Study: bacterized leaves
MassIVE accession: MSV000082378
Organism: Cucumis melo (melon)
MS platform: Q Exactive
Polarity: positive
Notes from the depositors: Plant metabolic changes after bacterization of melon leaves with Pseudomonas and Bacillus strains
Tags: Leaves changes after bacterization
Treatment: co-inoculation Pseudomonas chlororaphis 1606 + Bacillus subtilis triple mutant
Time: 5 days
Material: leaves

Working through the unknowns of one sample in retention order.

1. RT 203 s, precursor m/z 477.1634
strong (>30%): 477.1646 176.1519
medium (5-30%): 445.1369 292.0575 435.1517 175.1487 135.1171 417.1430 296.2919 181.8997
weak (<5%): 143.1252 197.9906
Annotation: C24H26N2NaO7+; most likely C24H26N2O7 as [M+Na]+. No structure assigned. Another ion of the same compound would help confirm this.
Fragment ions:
135.1171 C10H15+
175.1487 C13H19+
292.0575 C15H11NNaO4+ (C9H15NO3 lost)
417.1430 C22H22N2NaO5+ (C2H4O2 lost)
435.1517 C22H24N2NaO6+ (C2H2O lost)
445.1369 C23H22N2NaO6+ (CH4O lost)
477.1646 C24H26N2NaO7+ precursor

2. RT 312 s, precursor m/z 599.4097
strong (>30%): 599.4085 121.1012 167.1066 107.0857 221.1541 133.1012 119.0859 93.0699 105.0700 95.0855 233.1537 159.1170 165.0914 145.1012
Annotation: Best ion formula, uncertain: C40H55O4+.
Fragment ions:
93.0699 C7H9+
95.0855 C7H11+
105.0700 C8H9+
107.0857 C8H11+
119.0859 C9H11+
121.1012 C9H13+
133.1012 C10H13+
145.1012 C11H13+
159.1170 C12H15+
165.0914 C10H13O2+
167.1066 C10H15O2+
221.1541 C14H21O2+
233.1537 C15H21O2+
599.4085 C40H55O4+ precursor

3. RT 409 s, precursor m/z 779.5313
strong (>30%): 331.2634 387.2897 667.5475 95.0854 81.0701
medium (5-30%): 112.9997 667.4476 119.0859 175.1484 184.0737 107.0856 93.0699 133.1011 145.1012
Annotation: Fragments with one fitting formula: 145.1012 C11H13+, 133.1011 C10H13+, 119.0859 C9H11+, 107.0856 C8H11+, 95.0854 C7H11+, 93.0699 C7H9+, 81.0701 C6H9+.

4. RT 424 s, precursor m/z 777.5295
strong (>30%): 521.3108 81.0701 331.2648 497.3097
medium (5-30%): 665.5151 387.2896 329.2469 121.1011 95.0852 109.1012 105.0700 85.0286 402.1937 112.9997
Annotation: Fragments with one fitting formula: 121.1011 C9H13+, 109.1012 C8H13+, 105.0700 C8H9+, 95.0852 C7H11+, 85.0286 C4H5O2+, 81.0701 C6H9+.

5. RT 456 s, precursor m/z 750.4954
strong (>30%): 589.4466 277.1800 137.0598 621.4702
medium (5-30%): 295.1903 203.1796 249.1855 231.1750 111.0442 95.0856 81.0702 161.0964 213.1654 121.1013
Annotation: Fragments with one fitting formula: 121.1013 C9H13+, 111.0442 C6H7O2+, 95.0856 C7H11+, 81.0702 C6H9+.
